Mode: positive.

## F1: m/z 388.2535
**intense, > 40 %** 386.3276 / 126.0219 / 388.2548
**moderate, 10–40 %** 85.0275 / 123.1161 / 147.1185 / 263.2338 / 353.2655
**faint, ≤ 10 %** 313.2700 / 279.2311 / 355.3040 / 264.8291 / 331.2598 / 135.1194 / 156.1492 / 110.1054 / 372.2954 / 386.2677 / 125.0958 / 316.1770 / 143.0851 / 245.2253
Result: Tentative composition C20H38NO4S+. It comes off at 456 s.

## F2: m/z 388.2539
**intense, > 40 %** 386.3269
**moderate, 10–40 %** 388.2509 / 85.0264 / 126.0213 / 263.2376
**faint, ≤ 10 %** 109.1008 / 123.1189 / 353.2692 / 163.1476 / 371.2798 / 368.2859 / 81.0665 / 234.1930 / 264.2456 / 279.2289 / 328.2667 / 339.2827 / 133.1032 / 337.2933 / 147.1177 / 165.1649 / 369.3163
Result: Tentative composition C20H38NO4S+. Some main peaks are unassigned, so the spectrum may be mixed. It comes off at 455 s.

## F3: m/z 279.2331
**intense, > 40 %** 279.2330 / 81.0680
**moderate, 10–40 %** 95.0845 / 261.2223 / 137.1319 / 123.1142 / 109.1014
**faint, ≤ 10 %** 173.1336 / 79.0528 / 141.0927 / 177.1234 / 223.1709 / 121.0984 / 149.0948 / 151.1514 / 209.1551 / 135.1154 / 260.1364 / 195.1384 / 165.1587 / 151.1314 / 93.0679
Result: Composition C18H31O2+; not identified further. This scan alone may not settle the call. It comes off at 457 s.

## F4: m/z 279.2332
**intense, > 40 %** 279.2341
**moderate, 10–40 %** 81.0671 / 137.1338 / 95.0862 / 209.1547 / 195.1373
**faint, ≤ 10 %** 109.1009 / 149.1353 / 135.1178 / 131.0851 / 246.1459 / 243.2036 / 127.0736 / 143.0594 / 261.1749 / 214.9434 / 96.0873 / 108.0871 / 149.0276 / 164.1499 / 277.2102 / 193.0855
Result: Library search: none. No confident formula. By mass alone: 109.1009 C8H13+, 95.0862 C7H11+. It comes off at 456 s.

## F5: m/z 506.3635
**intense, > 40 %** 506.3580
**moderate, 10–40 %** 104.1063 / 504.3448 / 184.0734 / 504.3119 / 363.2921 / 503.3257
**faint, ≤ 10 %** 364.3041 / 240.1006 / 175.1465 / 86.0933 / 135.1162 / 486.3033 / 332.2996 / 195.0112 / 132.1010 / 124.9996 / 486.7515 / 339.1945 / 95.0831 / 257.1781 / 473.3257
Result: Tentative composition C26H53NO6P+. It comes off at 458 s.

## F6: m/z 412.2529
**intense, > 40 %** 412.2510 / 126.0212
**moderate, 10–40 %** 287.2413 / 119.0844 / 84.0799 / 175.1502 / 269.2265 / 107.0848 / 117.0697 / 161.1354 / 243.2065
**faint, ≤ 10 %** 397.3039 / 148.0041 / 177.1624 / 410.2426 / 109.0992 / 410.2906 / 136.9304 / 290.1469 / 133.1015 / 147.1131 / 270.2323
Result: A weak lead: FA 20:4 amide of taurine, C22H37NO4S, [M+H]+. It comes off at 458 s.
Assigned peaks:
- 84.0799 C5H10N+
- 107.0848 C8H11+
- 117.0697 C9H9+
- 119.0844 C9H11+
- 126.0212 C2H8NO3S+
- 133.1015 C10H13+
- 161.1354 C9H21S+
- 175.1502 C10H23S+
- 177.1624 C13H21+
- 269.2265 C20H29+
- 270.2323 C20H30+•
- 287.2413 C17H35OS+
- 412.2510 C22H38NO4S+ (precursor)

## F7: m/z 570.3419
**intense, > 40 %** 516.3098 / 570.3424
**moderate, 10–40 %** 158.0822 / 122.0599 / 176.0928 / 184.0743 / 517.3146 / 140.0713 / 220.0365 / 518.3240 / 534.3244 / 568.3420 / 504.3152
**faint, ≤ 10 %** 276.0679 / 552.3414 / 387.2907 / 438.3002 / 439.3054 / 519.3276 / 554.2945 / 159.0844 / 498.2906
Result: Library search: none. No confident formula. Mass differences fit 3 H2O to 516.3098. By mass alone: 140.0713 C7H10NO2+. It comes off at 457 s.

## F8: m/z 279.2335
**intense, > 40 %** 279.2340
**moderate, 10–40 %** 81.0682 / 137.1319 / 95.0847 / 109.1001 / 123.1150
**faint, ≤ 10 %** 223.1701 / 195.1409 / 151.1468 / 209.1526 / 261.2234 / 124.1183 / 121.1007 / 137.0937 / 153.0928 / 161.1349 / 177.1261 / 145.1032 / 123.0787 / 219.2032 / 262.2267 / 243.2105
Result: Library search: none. No confident formula. Mass differences fit 2 H2O to 243.2105, C4H8 to 223.1701. It comes off at 458 s.

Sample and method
Sample origin: Mus musculus
Mass spectrometer: maXis
Preparation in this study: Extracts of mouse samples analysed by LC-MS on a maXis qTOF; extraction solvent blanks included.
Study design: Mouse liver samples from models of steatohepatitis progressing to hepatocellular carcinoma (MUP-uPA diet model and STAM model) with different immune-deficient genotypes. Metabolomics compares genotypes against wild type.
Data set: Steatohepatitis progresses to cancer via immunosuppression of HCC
Keywords: HCC, NAFLD, NASH
MassIVE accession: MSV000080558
